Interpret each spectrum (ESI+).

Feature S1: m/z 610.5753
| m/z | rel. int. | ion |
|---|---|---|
| 253.215 | 4 |  |
| 255.232 | 64 | C16H31O2+ |
| 256.236 | 13 |  |
| 281.248 | 15 | C18H33O2+ |
| 283.263 | 100 | C18H35O2+ |
| 284.266 | 20 |  |
| 309.278 | 26 | C20H37O2+ |
| 310.281 | 7 |  |
| 311.294 | 27 | C20H39O2+ |
| 312.297 | 5 |  |
| 608.559 | 11 |  |
| 610.575 | 16 | C38H76NO4+ precursor |
Interpretation: Ion formula probably C38H76NO4+. (p = 0.82). Retention time: 9.5 min.
Candidates for C38H76NO4 [M]+, with the chance of each: bis(2-hexadecanoyloxyethyl)-dimethylazanium, CCCCCCCCCCCCCCCC(=O)OCC[N+](C)(C)CCOC(=O)CCCCCCCCCCCCCCC: 32%; none of these: 68%

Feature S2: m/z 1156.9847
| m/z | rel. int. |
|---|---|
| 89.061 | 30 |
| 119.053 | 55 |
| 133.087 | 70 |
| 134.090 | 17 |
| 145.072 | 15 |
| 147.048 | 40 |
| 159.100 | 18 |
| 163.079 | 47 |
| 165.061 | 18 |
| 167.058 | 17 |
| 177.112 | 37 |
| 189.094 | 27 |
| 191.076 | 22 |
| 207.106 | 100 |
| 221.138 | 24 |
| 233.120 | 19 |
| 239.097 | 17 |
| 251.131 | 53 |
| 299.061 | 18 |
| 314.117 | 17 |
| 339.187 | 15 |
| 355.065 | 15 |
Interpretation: Low-mass fragments fit 133.087 C6H13O3+, 89.061 C4H9O2+. No formula scored well. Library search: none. Retention time: 9.7 min.

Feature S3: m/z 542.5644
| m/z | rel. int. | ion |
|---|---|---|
| 105.070 | 1 | C8H9+ |
| 119.088 | 1 |  |
| 290.284 | 3 | C20H36N+ |
| 294.314 | 1 | C20H40N+ |
| 296.334 | 1 |  |
| 298.348 | 4 | C20H44N+ |
| 299.348 | 1 |  |
| 539.590 | 1 |  |
| 540.547 | 3 |  |
| 540.593 | 1 |  |
| 542.565 | 100 | C38H72N+ precursor |
Interpretation: C38H72N+; most likely C38H72N as [M]+. No structure assigned. (p = 0.85). Retention time: 9.8 min.
Candidates for C38H72N [M]+, with the chance of each: CCCCCCCCCCCCCCCCCC[N+](C)(C)CCCCCCCCCCCCc1ccccc1 (in silico): 17%; none of these: 83%

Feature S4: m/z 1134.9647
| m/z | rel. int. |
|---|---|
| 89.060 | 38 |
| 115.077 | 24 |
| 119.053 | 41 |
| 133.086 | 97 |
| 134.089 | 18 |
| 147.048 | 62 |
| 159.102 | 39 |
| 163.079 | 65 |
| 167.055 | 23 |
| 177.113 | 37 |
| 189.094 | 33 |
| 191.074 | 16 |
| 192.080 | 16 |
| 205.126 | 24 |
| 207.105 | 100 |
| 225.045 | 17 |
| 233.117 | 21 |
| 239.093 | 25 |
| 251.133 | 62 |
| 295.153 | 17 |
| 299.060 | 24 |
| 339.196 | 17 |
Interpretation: Low-mass fragments fit 159.102 C8H15O3+, 133.086 C6H13O3+, 89.060 C4H9O2+. No formula scored well. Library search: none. Retention time: 9.8 min.

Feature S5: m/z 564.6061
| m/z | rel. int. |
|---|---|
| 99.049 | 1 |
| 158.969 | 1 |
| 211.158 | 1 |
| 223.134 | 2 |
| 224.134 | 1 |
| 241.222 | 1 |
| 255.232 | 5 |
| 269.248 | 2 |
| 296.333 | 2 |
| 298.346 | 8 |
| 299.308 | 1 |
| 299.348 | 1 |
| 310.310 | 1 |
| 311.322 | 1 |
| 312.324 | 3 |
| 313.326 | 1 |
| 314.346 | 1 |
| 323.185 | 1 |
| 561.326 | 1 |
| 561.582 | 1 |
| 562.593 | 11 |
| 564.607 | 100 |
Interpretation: Ion formula probably C38H78NO+. Retention time: 9.4 min.

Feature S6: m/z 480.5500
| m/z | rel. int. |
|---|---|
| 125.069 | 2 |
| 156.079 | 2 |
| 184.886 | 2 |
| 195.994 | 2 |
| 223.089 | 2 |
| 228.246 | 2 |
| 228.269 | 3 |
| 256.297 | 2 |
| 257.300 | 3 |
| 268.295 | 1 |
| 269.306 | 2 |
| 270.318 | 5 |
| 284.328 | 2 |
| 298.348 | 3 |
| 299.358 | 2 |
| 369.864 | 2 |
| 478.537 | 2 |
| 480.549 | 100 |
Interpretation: Composition C33H70N+; not identified further. Retention time: 10.0 min.

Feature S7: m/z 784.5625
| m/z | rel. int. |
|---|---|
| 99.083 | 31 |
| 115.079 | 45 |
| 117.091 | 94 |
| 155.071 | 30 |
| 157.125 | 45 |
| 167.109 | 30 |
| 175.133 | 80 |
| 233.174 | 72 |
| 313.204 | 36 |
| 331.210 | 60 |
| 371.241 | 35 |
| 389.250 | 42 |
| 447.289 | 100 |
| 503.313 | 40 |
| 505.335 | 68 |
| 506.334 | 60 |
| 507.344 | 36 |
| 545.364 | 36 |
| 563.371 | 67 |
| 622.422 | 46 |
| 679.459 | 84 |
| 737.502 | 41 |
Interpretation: Low-mass fragments fit 155.071 C8H11O3+, 117.091 C6H13O2+. No formula scored well. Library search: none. Retention time: 8.4 min.

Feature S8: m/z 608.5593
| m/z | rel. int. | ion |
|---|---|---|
| 95.087 | 5 |  |
| 119.087 | 5 |  |
| 123.120 | 7 |  |
| 227.201 | 13 | C14H27O2+ |
| 253.215 | 18 | C16H29O2+ |
| 255.232 | 100 | C16H31O2+ |
| 256.235 | 11 |  |
| 281.248 | 35 | C18H33O2+ |
| 282.252 | 5 |  |
| 283.263 | 98 | C18H35O2+ |
| 284.268 | 16 |  |
| 285.273 | 6 |  |
| 307.261 | 4 |  |
| 309.278 | 74 | C20H37O2+ |
| 310.284 | 14 |  |
| 311.295 | 21 | C20H39O2+ |
| 312.300 | 5 |  |
| 606.540 | 6 |  |
| 608.559 | 36 | C38H74NO4+ precursor |
Interpretation: Ion formula probably C38H74NO4+. (p = 0.76). Retention time: 9.4 min.
Candidates for C38H74NO4 [M]+, with the chance of each: CCCCCCCCC=CCCCCCCCC(=O)OCC[N+](C)(C)CCOC(=O)CCCCCCCCCCCCC (in silico): 20%; none of these: 80%

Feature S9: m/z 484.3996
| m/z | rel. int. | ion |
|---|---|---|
| 85.066 | 20 |  |
| 91.055 | 17 | C7H7+ |
| 99.044 | 31 | C5H7O2+ |
| 101.060 | 14 | C5H9O2+ |
| 105.071 | 21 |  |
| 107.089 | 14 |  |
| 109.064 | 26 |  |
| 113.062 | 35 |  |
| 125.061 | 20 |  |
| 129.055 | 22 | C6H9O3+ |
| 131.084 | 23 |  |
| 133.102 | 73 | C10H13+ |
| 137.101 | 14 |  |
| 142.078 | 16 | C11H10+• |
| 147.118 | 24 | C11H15+ |
| 151.113 | 21 | C10H15O+ |
| 165.128 | 22 | C11H17O+ |
| 175.113 | 76 | C12H15O+ |
| 176.117 | 25 |  |
| 193.122 | 100 | C12H17O2+ |
| 194.128 | 16 |  |
| 211.136 | 36 | C15H17N+• |
Interpretation: Ion formula probably C28H54NO5+. (p = 0.76). Retention time: 8.3 min.

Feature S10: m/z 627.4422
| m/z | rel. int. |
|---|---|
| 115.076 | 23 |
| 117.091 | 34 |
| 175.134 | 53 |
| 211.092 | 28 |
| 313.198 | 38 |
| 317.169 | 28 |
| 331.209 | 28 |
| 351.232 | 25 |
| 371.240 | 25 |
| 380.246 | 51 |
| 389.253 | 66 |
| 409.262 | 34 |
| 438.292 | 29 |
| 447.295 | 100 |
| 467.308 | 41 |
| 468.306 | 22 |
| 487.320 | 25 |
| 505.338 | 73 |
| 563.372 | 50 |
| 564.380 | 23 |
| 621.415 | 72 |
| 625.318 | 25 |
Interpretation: Low-mass fragments fit 117.091 C6H13O2+, 115.076 C6H11O2+. No formula scored well. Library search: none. Retention time: 9.2 min.

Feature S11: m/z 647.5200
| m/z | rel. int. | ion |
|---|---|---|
| 151.113 | 6 |  |
| 184.074 | 25 | C9H12O4+• |
| 245.151 | 5 | C14H22NaO2+ |
| 249.144 | 5 |  |
| 251.125 | 5 | C12H20NaO4+ |
| 293.206 | 4 |  |
| 335.255 | 100 | C19H36NaO3+ |
| 336.260 | 27 |  |
| 415.231 | 5 |  |
| 645.430 | 6 |  |
Interpretation: Composition C38H72NaO6+; not identified further. This scan alone may not settle the call. (p = 0.92). Retention time: 7.4 min.

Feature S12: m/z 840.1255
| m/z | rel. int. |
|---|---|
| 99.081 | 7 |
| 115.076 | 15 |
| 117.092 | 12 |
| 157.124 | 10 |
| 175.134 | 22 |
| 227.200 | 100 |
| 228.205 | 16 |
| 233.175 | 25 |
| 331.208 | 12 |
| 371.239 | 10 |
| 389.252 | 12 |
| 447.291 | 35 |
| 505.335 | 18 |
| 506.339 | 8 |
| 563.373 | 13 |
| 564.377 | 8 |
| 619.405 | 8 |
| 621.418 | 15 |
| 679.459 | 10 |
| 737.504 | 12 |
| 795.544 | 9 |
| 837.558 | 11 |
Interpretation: Low-mass fragments fit 117.092 C6H13O2+, 115.076 C6H11O2+, 99.081 C6H11O+. No formula scored well. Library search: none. Retention time: 8.8 min.

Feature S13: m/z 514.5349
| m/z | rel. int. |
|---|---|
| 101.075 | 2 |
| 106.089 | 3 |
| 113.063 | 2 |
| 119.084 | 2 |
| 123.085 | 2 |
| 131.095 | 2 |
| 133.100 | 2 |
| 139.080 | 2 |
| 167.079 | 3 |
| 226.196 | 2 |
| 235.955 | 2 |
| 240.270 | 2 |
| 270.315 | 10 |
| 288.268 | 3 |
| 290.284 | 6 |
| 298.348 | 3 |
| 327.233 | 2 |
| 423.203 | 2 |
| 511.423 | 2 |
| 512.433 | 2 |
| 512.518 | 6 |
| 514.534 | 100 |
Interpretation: Ion formula probably C36H68N+. Retention time: 9.2 min.

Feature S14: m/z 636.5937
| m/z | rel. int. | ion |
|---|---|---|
| 255.234 | 5 |  |
| 281.248 | 27 | C18H33O2+ |
| 282.254 | 5 |  |
| 283.264 | 98 | C18H35O2+ |
| 284.268 | 25 |  |
| 307.266 | 10 |  |
| 309.279 | 100 | C20H37O2+ |
| 310.284 | 25 |  |
| 311.294 | 22 | C20H39O2+ |
| 312.298 | 4 |  |
| 634.574 | 5 |  |
| 636.593 | 25 | C40H78NO4+ precursor |
Interpretation: C40H78NO4+; most likely C40H78NO4 as [M]+. No structure assigned. (p = 0.86). Retention time: 9.4 min.
Candidates for C40H78NO4 [M]+, with the chance of each: CCCCCCCCC=CCCCCCCCC(=O)OCC[N+](C)(C)CCOC(=O)CCCCCCCCCCCCCCC (in silico): 21%; none of these: 79%

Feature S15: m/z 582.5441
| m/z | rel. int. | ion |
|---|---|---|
| 227.200 | 7 | C14H27O2+ |
| 253.216 | 9 | C16H29O2+ |
| 255.232 | 100 | C16H31O2+ |
| 256.235 | 18 |  |
| 281.249 | 6 | C18H33O2+ |
| 283.263 | 88 | C18H35O2+ |
| 284.267 | 18 |  |
| 285.270 | 5 |  |
| 580.603 | 7 |  |
| 582.543 | 16 | C36H72NO4+ precursor |
Interpretation: Ion formula probably C36H72NO4+. Class: Fatty Acyls. (p = 0.82). Retention time: 9.4 min.

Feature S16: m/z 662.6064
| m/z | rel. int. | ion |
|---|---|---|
| 281.246 | 5 | C18H33O2+ |
| 283.262 | 9 | C18H35O2+ |
| 307.263 | 8 | C20H35O2+ |
| 309.278 | 100 | C20H37O2+ |
| 310.282 | 26 |  |
| 311.293 | 28 | C20H39O2+ |
| 660.597 | 4 |  |
| 662.607 | 13 | C42H80NO4+ precursor |
Interpretation: Tentatively dimethyl-bis[2-[(Z)-octadec-9-enoyl]oxyethyl]azanium, CCCCCCCCC=CCCCCCCCC(=O)OCC[N+](C)(C)CCOC(=O)CCCCCCCC=CCCCCCCCC or a related isomer (C42H80NO4, [M]+). (p = 0.66). Retention time: 9.5 min.
Candidates for C42H80NO4 [M]+, with the chance of each: dimethyl-bis[2-[(Z)-octadec-9-enoyl]oxyethyl]azanium, CCCCCCCCC=CCCCCCCCC(=O)OCC[N+](C)(C)CCOC(=O)CCCCCCCC=CCCCCCCCC: 66%; none of these: 34%

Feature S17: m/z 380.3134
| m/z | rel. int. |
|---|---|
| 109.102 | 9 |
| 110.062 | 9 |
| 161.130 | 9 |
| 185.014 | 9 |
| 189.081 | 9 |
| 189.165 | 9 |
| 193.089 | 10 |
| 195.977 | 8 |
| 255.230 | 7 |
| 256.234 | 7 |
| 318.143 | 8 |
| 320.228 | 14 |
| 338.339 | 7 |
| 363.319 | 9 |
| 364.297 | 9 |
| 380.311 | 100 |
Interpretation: Composition C21H43NNaO3+; not identified further. Another ion of the same compound would help confirm this. Retention time: 6.9 min.

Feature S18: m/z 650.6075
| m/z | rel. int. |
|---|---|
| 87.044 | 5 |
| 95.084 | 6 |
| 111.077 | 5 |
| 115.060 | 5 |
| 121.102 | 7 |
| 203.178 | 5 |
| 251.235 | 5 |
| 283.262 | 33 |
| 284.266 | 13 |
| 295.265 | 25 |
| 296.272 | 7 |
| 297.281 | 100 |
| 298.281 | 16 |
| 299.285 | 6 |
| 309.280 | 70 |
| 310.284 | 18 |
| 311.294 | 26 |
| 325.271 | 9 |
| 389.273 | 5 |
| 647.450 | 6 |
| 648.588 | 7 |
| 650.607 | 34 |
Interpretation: Ranked ion formulas (unconfirmed): C41H80NO4+ (score 0.79, explains 55%). Under C41H80NO4+: main product ions: 311.294 C20H39O2+, 309.280 C20H37O2+, 297.281 C19H37O2+, 295.265 C19H35O2+, 283.262 C18H35O2+, 251.235 C17H31O+, 121.102 C9H13+, 87.044 C4H7O2+. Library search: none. Retention time: 9.7 min.

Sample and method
Organism: Homo sapiens
Acquired on: maXis
Run details: clinical group: transplant recipients, chronic illness; method: reverse phase C18, ESI positive, maXis Impact HD; time: lab visit; extract: methanol 100%; material: hand skin swab; treatment: immunosuppressant therapy after organ transplant; side: Left
Title: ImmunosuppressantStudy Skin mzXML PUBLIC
